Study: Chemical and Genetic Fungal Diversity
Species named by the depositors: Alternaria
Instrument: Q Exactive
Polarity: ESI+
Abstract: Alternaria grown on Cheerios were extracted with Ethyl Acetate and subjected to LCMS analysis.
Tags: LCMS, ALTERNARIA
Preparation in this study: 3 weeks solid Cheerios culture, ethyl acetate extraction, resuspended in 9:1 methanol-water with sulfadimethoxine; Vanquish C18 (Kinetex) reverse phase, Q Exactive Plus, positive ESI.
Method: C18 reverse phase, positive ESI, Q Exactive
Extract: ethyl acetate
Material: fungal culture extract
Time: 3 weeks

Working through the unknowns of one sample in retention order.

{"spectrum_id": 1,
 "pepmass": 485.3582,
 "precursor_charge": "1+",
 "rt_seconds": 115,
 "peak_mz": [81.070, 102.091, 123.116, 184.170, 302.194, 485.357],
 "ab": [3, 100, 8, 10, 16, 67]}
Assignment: [M+H]+ of C26H48N2O6, probably CC1(C)CC(OC(=O)CCC(=O)OC2CC(C)(C)N(CCO)C(C)(C)C2)CC(C)(C)N1CCO. Likely class: Piperidines.
Assigned peaks: 102.091 = C5H12NO+ | 123.116 = C9H15+ | 184.170 = C11H22NO+ from *C1CC(C)(C)N(CCO)C(C)(C)C1 | 485.357 = C26H49N2O6+ (precursor)
Possible structures for C26H48N2O6 [M+H]+ (probability): CC1(C)CC(OC(=O)CCC(=O)OC2CC(C)(C)N(CCO)C(C)(C)C2)CC(C)(C)N1CCO 72% | CCON1C(C)(C)CC(OC(=O)CCC(=O)OC2CC(C)(C)N(OCC)C(C)(C)C2)CC1(C)C 4% | other 24%

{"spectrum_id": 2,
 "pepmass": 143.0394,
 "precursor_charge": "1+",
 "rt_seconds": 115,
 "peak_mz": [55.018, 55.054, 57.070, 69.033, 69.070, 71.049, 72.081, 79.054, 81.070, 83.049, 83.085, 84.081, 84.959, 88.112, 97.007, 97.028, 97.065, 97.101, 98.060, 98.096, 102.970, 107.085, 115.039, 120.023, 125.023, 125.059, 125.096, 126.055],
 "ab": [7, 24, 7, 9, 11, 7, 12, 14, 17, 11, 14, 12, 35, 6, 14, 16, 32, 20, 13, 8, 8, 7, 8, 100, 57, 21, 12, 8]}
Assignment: Low-mass fragments fit 98.060 C5H8NO+, 97.065 C6H9O+, 83.049 C5H7O+, 81.070 C6H9+, 79.054 C6H7+, 71.049 C4H7O+, 69.070 C5H9+, 69.033 C4H5O+.

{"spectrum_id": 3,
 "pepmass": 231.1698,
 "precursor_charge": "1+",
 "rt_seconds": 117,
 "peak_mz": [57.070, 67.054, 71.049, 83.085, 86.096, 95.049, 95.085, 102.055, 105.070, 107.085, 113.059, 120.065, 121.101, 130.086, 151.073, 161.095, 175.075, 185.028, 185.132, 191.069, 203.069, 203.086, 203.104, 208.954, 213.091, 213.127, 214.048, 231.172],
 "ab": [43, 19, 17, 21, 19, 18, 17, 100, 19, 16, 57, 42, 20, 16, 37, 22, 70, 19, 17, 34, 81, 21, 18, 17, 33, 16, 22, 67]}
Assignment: C11H23N2O3+; most likely C11H19NO3 as [M+NH4]+. No structure assigned.

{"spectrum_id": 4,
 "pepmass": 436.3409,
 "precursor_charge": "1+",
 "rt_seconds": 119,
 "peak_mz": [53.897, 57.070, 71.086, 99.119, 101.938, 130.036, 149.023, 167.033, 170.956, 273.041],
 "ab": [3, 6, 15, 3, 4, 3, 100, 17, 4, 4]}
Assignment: C26H46NO4+; most likely C26H42O4 as [M+NH4]+. No structure assigned. Likely class: Benzene and substituted derivatives.
Assigned peaks: 57.070 = C4H9+ | 71.086 = C5H11+ | 149.023 = C8H5O3+ | 167.033 = C8H7O4+
Possible structures for C26H42O4 [M+NH4]+ (probability): Dinonyl phthalate, CCCCCCCCCOC(=O)c1ccccc1C(=O)OCCCCCCCCC 11% | Octyl decyl phthalate, CCCCCCCCCCOC(=O)c1ccccc1C(=O)OCCCCCCCC 5% | 1-O-heptyl 2-O-undecyl benzene-1,2-dicarboxylate, CCCCCCCCCCCOC(=O)c1ccccc1C(=O)OCCCCCCC 4% | bis(2-ethylheptyl) benzene-1,2-dicarboxylate, CCCCCC(CC)COC(=O)c1ccccc1C(=O)OCC(CC)CCCCC 3% | other 77%

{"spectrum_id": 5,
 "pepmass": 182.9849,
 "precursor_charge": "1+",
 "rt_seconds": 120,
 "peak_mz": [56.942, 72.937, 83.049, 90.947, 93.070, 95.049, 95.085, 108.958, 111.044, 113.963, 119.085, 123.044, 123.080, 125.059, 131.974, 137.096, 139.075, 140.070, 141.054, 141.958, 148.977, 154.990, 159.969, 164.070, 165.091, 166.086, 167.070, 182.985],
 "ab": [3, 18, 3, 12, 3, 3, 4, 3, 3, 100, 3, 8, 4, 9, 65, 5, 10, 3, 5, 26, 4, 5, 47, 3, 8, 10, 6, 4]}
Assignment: Probably not a sample metabolite as such: iron adduct ion, FeC5H7N2O2+. This scan alone may not settle the call.

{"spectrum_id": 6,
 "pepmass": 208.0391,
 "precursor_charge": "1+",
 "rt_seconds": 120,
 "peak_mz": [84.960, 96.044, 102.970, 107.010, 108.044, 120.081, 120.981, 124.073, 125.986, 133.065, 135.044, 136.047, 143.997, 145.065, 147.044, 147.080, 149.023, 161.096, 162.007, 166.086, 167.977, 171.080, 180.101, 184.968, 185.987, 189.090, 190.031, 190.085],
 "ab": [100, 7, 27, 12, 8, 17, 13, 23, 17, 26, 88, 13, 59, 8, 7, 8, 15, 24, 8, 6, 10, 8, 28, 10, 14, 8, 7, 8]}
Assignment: Probably not a sample metabolite as such: calcium adduct ion, CaC7H10N3O2+.

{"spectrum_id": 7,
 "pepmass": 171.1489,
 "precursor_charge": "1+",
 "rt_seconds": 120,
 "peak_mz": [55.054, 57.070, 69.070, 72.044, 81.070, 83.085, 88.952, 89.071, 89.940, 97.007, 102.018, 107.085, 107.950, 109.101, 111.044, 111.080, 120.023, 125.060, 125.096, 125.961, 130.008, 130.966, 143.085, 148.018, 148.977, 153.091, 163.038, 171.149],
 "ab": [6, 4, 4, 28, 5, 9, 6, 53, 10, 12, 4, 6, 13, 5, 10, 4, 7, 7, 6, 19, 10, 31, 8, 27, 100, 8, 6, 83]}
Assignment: Best ion formula, uncertain: C9H19N2O+. Much of the strong signal is not assigned to this ion.

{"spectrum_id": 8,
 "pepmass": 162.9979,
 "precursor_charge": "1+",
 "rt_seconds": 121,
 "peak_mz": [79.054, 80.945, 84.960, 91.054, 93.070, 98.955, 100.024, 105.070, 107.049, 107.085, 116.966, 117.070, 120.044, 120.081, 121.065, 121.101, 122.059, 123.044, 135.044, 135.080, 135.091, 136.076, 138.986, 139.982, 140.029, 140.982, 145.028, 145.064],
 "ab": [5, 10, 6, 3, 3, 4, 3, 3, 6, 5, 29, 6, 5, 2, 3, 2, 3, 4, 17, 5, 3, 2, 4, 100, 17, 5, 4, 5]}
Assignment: Likely inorganic or metal-containing ion. This scan alone may not settle the call.
